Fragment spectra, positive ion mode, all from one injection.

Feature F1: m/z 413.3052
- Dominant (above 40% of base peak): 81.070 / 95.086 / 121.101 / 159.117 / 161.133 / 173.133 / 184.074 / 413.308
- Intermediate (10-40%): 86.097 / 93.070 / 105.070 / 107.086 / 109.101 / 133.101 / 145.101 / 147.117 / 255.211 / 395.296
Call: Fragments with one fitting formula: 173.133 C13H17+, 161.133 C12H17+, 159.117 C12H15+, 95.086 C7H11+, 81.070 C6H9+. Formula: undetermined. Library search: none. RT = 255 s

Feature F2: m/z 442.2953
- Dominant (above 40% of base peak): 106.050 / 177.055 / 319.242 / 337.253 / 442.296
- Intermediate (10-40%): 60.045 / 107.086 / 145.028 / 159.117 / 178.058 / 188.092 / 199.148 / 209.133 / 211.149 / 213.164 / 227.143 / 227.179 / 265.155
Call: Likely formula C27H43NO6 ([M+H-2H2O]+, ion C27H40NO4+). Class: Steroids and steroid derivatives. RT = 255 s.
Ranked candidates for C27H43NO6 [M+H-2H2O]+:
- CC(CCC(=O)NC(CO)C(=O)O)C1CCC2=C3CCC4CC(O)CCC4(C)C3CC(O)C21C (in silico) (15%)
- something else (85%)

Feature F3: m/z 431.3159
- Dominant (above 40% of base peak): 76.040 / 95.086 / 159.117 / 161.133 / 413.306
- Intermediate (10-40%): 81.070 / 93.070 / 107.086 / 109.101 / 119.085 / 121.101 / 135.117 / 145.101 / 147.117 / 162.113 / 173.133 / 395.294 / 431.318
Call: Losses from the precursor: H2O to 413.306, 2 H2O to 395.294. [M+H-2H2O]+ of C27H46O6; probably CC(CCCC(CO)C(=O)O)C1CCC2C3C(O)CC4CC(O)CCC4(C)C3CC(O)C12C or a near isomer. Class: Steroids and steroid derivatives. RT = 256 s.
Ranked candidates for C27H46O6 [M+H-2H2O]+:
- CC(CCCC(CO)C(=O)O)C1CCC2C3C(O)CC4CC(O)CCC4(C)C3CC(O)C12C (31%)
- CC(CCC(O)C(C)C(=O)O)C1CCC2C3C(O)CC4CC(O)CCC4(C)C3CC(O)C12C (7%)
- CC(CC(O)CC(C)C1CCC2C3C(O)CC4CC(O)CCC4(C)C3CC(O)C12C)C(=O)O (4%)
- something else (58%)

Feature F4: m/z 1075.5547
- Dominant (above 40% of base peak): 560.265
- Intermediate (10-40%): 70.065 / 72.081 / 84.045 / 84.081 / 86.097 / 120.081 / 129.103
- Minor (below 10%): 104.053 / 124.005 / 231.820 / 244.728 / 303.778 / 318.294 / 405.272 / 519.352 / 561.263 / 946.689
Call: Fragments with one fitting formula: 120.081 C8H10N+, 86.097 C5H12N+, 84.081 C5H10N+, 72.081 C4H10N+, 70.065 C4H8N+. Formula: undetermined. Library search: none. RT = 257 s

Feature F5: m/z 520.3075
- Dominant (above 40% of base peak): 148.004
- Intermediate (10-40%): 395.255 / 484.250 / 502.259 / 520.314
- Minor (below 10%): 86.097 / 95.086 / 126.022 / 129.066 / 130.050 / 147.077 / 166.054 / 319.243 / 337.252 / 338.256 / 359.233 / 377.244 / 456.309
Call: Ion formula probably C27H47NNaO5S+. A better scan would help confirm this. RT = 257 s

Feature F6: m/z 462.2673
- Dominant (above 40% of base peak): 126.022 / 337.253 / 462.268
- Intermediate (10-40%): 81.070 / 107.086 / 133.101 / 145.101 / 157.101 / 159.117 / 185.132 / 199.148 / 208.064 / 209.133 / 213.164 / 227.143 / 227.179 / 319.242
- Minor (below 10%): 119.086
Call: Ion formula probably C26H40NO4S+. RT = 259 s

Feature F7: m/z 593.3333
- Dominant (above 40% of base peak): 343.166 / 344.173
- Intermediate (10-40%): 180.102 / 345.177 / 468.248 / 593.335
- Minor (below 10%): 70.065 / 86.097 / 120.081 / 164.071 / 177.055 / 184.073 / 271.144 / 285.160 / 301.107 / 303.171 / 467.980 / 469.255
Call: Likely formula C33H44N4O6 ([M+H]+, ion C33H45N4O6+). Class: Tetrapyrroles and derivatives. RT = 259 s.
Ranked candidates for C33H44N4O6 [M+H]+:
- CCC1=C(C)C(Cc2[nH]c(C=C3N=C(CC4NC(=O)C(C)C4CC)C(C)=C3CCC(=O)O)c(CCC(=O)O)c2C)NC1=O (in silico) (16%)
- something else (84%)

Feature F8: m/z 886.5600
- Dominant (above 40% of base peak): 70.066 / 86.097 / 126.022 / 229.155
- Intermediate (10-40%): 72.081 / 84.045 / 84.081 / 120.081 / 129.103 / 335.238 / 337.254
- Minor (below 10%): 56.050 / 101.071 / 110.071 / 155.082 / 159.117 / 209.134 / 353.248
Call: Fragments with one fitting formula: 120.081 C8H10N+, 86.097 C5H12N+, 84.081 C5H10N+, 72.081 C4H10N+, 70.066 C4H8N+. Formula: undetermined. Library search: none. RT = 259 s

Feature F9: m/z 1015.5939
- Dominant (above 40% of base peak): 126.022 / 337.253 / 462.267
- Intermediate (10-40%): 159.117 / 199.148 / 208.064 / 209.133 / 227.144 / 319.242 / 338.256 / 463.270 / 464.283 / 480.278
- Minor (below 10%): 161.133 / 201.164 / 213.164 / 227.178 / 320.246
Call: Fragments with one fitting formula: 161.133 C12H17+, 159.117 C12H15+. Formula: undetermined. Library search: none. RT = 260 s

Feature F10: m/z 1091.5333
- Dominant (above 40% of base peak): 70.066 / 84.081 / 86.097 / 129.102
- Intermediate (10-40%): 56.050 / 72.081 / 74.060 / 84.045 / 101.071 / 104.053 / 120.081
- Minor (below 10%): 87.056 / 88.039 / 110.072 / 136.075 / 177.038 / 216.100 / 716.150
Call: Fragments with one fitting formula: 86.097 C5H12N+, 84.081 C5H10N+, 84.045 C4H6NO+, 74.060 C3H8NO+, 70.066 C4H8N+. Formula: undetermined. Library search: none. RT = 261 s

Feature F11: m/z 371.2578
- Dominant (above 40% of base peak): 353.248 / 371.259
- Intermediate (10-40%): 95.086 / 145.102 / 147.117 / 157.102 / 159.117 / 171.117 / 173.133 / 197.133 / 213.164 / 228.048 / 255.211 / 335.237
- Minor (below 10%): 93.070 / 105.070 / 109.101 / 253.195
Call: Losses from the precursor: H2O to 353.248, 2 H2O to 335.237. Likely formula C24H38O5 ([M+H-2H2O]+, ion C24H35O3+). Class: Steroids and steroid derivatives. RT = 261 s.
Ranked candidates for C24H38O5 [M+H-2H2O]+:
- CC(CCC(=O)O)C1CCC2C3C(=CC(O)C12C)C1(C)CCC(O)CC1CC3O (12%)
- CC(CCC(=O)O)C1CCC2C3C(=O)C(O)C4CC(O)CCC4(C)C3CCC12C (10%)
- CC(CCC(=O)O)C1CCC2C3C(O)C=C4CC(O)CCC4(C)C3C(O)CC12C (3%)
- something else (75%)

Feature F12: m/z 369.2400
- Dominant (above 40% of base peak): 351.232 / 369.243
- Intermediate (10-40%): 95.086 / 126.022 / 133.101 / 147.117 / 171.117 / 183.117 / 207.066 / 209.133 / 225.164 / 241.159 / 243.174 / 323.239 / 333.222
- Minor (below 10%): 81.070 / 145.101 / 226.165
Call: Fragments with one fitting formula: 171.117 C13H15+, 147.117 C11H15+, 133.101 C10H13+, 95.086 C7H11+, 81.070 C6H9+. Formula: undetermined. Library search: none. RT = 262 s

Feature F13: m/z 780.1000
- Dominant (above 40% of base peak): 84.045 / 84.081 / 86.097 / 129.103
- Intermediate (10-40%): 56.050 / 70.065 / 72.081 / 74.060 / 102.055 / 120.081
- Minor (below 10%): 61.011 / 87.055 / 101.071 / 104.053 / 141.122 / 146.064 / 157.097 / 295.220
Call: Fragments with one fitting formula: 120.081 C8H10N+, 102.055 C4H8NO2+, 86.097 C5H12N+, 84.081 C5H10N+, 84.045 C4H6NO+. Formula: undetermined. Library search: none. RT = 262 s

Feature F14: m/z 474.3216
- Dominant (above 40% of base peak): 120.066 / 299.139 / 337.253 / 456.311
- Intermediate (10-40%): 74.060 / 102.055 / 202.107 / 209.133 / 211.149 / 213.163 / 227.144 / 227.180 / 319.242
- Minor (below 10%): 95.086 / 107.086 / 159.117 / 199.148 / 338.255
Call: Losses from the precursor: H2O to 456.311. Tentatively Thr-CA, CC(O)C(NC(=O)CCC(C)C1CCC2C3C(O)CC4CC(O)CCC4(C)C3CC(O)C12C)C(=O)O (C28H47NO7, [M+H-2H2O]+). Class: Steroids and steroid derivatives. RT = 263 s.
Ranked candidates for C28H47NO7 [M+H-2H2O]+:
- Thr-CA, CC(O)C(NC(=O)CCC(C)C1CCC2C3C(O)CC4CC(O)CCC4(C)C3CC(O)C12C)C(=O)O (56%)
- CC(CCC(=O)NC(CCO)C(=O)O)C1CCC2C3C(O)CC4CC(O)CCC4(C)C3CC(O)C12C (in silico) (4%)
- something else (40%)

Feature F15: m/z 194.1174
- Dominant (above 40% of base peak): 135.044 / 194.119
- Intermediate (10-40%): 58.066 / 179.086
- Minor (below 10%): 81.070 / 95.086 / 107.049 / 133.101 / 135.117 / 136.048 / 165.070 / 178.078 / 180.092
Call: Losses from the precursor: C3H9N to 135.044. Tentatively (4-carboxyphenyl)methyl-trimethylazanium, C[N+](C)(C)Cc1ccc(C(=O)O)cc1 (C11H16NO2, [M]+). RT = 265 s.
Ranked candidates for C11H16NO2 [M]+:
- (4-carboxyphenyl)methyl-trimethylazanium, C[N+](C)(C)Cc1ccc(C(=O)O)cc1 (56%)
- (3-carboxyphenyl)methyl-trimethylazanium, C[N+](C)(C)Cc1cccc(C(=O)O)c1 (6%)
- something else (38%)

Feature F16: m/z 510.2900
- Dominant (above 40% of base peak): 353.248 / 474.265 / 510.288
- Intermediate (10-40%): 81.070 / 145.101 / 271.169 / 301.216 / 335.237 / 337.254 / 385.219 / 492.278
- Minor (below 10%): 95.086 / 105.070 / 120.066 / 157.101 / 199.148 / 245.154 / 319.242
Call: Fragments with one fitting formula: 157.101 C12H13+, 145.101 C11H13+, 120.066 C4H10NO3+, 105.070 C8H9+, 81.070 C6H9+. Formula: undetermined. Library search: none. RT = 266 s

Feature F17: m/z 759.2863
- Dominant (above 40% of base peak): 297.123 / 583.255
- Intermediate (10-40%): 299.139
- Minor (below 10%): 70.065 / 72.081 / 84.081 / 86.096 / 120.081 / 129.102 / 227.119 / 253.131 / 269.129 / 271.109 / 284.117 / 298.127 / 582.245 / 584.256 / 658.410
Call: Losses from the precursor: C6H8O6 to 583.255. Ion formula probably C39H43N4O12+. Class: Tetrapyrroles and derivatives. RT = 267 s

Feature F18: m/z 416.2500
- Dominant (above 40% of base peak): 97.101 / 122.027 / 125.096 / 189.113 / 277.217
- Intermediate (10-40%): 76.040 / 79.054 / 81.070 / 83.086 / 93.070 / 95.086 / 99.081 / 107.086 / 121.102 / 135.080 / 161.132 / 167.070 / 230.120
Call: Fragments with one fitting formula: 125.096 C8H13O+, 107.086 C8H11+, 97.101 C7H13+, 95.086 C7H11+, 93.070 C7H9+. Formula: undetermined. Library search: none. RT = 268 s

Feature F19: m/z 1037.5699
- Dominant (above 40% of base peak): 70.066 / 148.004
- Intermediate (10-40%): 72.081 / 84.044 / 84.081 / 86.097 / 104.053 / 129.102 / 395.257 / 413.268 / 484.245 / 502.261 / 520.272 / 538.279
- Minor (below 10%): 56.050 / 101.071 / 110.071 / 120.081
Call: Fragments with one fitting formula: 86.097 C5H12N+, 84.081 C5H10N+, 84.044 C4H6NO+, 72.081 C4H10N+, 70.066 C4H8N+. Formula: undetermined. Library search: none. RT = 269 s

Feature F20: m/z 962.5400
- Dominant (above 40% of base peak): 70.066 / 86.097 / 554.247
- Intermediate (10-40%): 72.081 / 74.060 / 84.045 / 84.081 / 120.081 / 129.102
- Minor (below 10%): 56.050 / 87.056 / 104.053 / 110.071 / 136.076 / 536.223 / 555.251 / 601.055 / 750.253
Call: Fragments with one fitting formula: 86.097 C5H12N+, 84.081 C5H10N+, 84.045 C4H6NO+, 72.081 C4H10N+, 70.066 C4H8N+. Formula: undetermined. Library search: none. RT = 269 s

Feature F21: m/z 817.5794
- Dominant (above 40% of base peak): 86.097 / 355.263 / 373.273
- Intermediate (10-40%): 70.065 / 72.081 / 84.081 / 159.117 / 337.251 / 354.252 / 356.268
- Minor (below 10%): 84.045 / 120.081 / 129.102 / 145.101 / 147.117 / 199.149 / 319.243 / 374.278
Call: Fragments with one fitting formula: 159.117 C12H15+, 86.097 C5H12N+, 84.081 C5H10N+, 72.081 C4H10N+, 70.065 C4H8N+. Formula: undetermined. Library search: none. RT = 270 s

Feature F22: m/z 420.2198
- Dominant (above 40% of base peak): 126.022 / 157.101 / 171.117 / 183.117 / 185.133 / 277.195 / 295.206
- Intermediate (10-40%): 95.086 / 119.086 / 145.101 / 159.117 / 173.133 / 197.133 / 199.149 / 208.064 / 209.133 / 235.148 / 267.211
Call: Fragments with one fitting formula: 173.133 C13H17+, 171.117 C13H15+, 159.117 C12H15+, 157.101 C12H13+, 119.086 C9H11+. Formula candidates: C23H34NO4S+ (97% of fragment height). The first would be C23H33NO4S as [M+H]+. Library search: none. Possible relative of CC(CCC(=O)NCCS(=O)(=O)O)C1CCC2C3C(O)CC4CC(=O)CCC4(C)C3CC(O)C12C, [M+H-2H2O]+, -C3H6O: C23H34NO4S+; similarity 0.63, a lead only. RT = 270 s

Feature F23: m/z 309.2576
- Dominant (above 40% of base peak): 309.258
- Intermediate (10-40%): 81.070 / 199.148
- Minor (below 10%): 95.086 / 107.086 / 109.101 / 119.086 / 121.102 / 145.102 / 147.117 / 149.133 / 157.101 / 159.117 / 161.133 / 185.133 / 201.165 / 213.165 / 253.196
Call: Losses from the precursor: C4H8 to 253.196. Likely formula C23H36O2 ([M+H-2H2O]+, ion C23H33+). Class: Steroids and steroid derivatives. RT = 270 s

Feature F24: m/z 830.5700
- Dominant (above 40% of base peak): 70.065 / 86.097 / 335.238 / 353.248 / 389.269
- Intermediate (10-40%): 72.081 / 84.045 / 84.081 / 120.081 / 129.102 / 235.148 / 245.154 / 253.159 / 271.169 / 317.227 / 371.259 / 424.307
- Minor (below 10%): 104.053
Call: Fragments with one fitting formula: 86.097 C5H12N+, 84.081 C5H10N+, 84.045 C4H6NO+, 72.081 C4H10N+, 70.065 C4H8N+. Formula: undetermined. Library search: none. RT = 271 s

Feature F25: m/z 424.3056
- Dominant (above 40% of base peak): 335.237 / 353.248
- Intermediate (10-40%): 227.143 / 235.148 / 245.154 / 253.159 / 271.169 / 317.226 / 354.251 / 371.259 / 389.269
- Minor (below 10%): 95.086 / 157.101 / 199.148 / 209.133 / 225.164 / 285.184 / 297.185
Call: Losses from the precursor: H2O + NH3 to 389.269. Tentatively 7-Ketodeoxycholic acid, CC(CCC(=O)O)C1CCC2C3C(=O)CC4CC(O)CCC4(C)C3CC(O)C12C (C24H38O5, [M+NH4]+). Class: Steroids and steroid derivatives. RT = 271 s.
Ranked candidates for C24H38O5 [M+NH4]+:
- 7-Ketodeoxycholic acid, CC(CCC(=O)O)C1CCC2C3C(=O)CC4CC(O)CCC4(C)C3CC(O)C12C (67%)
- something else (33%)

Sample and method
Sample origin: Mus musculus
Instrument: Q Exactive
Study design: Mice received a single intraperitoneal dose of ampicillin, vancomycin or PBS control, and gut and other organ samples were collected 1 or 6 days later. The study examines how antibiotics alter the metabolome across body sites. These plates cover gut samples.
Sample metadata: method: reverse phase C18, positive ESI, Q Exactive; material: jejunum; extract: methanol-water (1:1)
Study: ABX 3D Mouse Plates 1-16
MassIVE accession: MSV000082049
